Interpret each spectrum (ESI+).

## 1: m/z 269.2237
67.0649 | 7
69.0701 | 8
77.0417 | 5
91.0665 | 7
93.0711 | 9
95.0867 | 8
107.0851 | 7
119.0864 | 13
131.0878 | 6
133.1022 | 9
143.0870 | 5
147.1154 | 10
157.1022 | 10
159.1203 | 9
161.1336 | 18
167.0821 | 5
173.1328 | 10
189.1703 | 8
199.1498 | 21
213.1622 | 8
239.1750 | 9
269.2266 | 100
Precursor loses C4H8 to 213.1622. Fragments with one fitting formula: 161.1336 C12H17+, 133.1022 C10H13+, 119.0864 C9H11+, 107.0851 C8H11+, 69.0701 C5H9+. Formula: undetermined. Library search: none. Elutes at 2.5 min.

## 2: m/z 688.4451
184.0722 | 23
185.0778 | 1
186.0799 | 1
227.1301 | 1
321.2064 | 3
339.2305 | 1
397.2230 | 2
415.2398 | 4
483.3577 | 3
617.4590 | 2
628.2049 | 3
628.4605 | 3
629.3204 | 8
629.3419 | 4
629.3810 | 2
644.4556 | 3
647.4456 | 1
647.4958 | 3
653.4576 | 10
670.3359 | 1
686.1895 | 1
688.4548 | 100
Best ion formula, uncertain: C36H65NO9P+. What was isolated is the M+2 isotope of that ion. Elutes at 2.5 min.

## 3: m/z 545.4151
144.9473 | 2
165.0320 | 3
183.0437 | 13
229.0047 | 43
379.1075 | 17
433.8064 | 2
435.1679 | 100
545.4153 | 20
Best ion formula, uncertain: C32H58NaO5+. Another ion of the same compound would help confirm this. Much of the strong signal is not assigned to this ion. Elutes at 3.0 min.

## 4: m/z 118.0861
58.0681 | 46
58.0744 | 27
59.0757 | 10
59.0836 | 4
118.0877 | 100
Composition C5H12NO2+; not identified further. Elutes at 3.0 min.

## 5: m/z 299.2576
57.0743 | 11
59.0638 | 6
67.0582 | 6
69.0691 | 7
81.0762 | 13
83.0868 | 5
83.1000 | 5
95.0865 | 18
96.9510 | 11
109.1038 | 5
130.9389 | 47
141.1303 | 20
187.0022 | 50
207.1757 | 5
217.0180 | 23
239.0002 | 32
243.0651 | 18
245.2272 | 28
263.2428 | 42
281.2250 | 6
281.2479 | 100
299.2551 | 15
Composition C18H35O3+; not identified further. A better scan would help confirm this. Much of the strong signal is not assigned to this ion. Elutes at 3.0 min.

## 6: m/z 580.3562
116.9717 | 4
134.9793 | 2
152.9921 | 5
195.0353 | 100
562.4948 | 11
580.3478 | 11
Formula candidates: C26H56NNaO9P+, score 0.11. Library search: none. Elutes at 3.1 min.

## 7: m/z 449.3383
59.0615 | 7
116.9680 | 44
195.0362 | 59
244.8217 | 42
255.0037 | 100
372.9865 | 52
Best ion formula, uncertain: C29H46NaO2+. Another ion of the same compound would help confirm this. Elutes at 3.6 min.

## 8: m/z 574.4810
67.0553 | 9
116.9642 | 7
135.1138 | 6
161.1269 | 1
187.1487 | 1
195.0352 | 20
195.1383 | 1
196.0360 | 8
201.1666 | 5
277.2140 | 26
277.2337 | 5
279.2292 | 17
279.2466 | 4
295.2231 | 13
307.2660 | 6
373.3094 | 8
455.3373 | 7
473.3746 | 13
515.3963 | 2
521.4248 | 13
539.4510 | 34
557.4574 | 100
Composition C36H64NO4+; not identified further. A better scan would help confirm this. Elutes at 3.8 min.

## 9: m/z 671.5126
124.9984 | 2 (C4HN2O3+)
184.0735 | 33 (C5H15NO4P+)
220.1822 | 1
671.5104 | 100 (C37H72N2O6P+ (precursor))
Likely formula C37H71N2O6P ([M+H]+, ion C37H72N2O6P+). Elutes at 4.0 min.

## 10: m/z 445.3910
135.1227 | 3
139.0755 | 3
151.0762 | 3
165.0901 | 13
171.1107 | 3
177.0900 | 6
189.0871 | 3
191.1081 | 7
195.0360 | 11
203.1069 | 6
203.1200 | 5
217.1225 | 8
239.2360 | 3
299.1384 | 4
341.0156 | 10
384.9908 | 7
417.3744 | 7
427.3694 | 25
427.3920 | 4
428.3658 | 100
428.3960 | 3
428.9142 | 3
Precursor loses NH3 to 428.3658. Formula candidates: C27H49N4O+, score 0.29. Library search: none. Elutes at 4.4 min.

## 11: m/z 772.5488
125.0015 | 1
146.9934 | 1
184.0730 | 19 (C5H15NO4P+)
540.4720 | 10 (C40H60+•)
664.4647 | 6
713.4719 | 1
723.5287 | 1
723.5391 | 1
770.1379 | 1
772.5461 | 100 (C42H79NO9P+ (precursor))
Tentatively the lipid PC 34:3;O (C42H78NO9P, [M+H]+). Elutes at 5.3 min.

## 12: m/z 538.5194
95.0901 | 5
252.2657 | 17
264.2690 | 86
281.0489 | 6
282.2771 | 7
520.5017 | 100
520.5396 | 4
Best ion formula, uncertain: C34H68NO3+. Another ion of the same compound would help confirm this. Elutes at 5.9 min.

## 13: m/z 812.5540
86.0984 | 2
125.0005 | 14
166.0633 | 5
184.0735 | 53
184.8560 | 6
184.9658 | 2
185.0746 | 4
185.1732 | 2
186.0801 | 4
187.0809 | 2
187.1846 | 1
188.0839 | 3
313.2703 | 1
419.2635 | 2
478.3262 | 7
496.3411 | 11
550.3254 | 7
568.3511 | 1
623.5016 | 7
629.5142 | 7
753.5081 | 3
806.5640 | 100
Best ion formula, uncertain: C46H80NNaO7P+. Another ion of the same compound would help confirm this. Elutes at 6.1 min.

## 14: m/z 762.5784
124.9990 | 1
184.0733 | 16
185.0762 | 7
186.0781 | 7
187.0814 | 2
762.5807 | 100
Best ion formula, uncertain: C43H82NNaO6P+. Another ion of the same compound would help confirm this. Elutes at 6.2 min.

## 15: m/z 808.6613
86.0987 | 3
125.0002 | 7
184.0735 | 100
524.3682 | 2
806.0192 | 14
Best ion formula, uncertain: C44H92N2O8P+. What was isolated is the M+1 isotope of that ion. Elutes at 6.5 min.

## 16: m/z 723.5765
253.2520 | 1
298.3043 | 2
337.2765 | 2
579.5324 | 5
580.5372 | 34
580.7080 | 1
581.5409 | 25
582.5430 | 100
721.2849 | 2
Best ion formula, uncertain: C43H79O8+. Another ion of the same compound would help confirm this. Elutes at 7.3 min.

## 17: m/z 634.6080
236.2401 | 2
238.2550 | 3
250.2520 | 35
264.2683 | 4 (C18H34N+)
268.2655 | 4
586.5838 | 2
598.5912 | 9 (C41H76NO+ loss of 2 H2O)
616.6011 | 100 (C41H78NO2+ loss of H2O)
634.6082 | 18 (C41H80NO3+ (precursor))
Likely formula C41H79NO3 ([M+H]+, ion C41H80NO3+). Elutes at 8.2 min.

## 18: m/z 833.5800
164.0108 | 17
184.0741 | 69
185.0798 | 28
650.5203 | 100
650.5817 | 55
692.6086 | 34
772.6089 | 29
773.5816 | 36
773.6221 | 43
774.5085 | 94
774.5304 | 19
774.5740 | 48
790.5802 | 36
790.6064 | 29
Precursor loses HNCO to 790.5802, C3H9N to 774.5085. Formula: undetermined. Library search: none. Elutes at 8.4 min.

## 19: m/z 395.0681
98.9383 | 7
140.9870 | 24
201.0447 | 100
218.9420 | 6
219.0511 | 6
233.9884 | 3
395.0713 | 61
Formula candidates: C12H19N4O7S2+, score 0.33. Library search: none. Elutes at 8.5 min.

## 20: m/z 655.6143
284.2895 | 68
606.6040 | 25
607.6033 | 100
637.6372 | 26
Reads as inorganic or metal-containing ion. Elutes at 8.6 min.

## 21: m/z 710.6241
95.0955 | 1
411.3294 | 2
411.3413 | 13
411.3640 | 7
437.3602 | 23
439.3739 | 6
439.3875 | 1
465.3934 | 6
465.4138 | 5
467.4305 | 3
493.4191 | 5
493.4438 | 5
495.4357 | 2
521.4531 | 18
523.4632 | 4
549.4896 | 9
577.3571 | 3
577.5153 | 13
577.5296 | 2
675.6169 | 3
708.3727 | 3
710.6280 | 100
Composition C43H84NO6+; not identified further. A better scan would help confirm this. Elutes at 9.2 min.

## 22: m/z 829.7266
159.1154 | 1
184.0728 | 4 (C9H12O4+•)
243.2074 | 3
261.2217 | 6 (C18H29O+)
313.2716 | 3
317.2455 | 1
499.4486 | 1
499.4806 | 1
509.4637 | 1
510.4493 | 1
517.4547 | 1
551.4992 | 21
565.4353 | 1
573.4891 | 29 (C37H65O4+)
591.5089 | 2
646.4922 | 2
690.1860 | 1
769.4865 | 1
770.4843 | 2
771.6166 | 1
811.7126 | 13
829.7250 | 100 (C53H97O6+ (precursor))
Best ion formula, uncertain: C53H97O6+. Elutes at 9.3 min.

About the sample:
Sample origin: Homo sapiens
Method: QTOF positive mode
Material: plasma
Dataset: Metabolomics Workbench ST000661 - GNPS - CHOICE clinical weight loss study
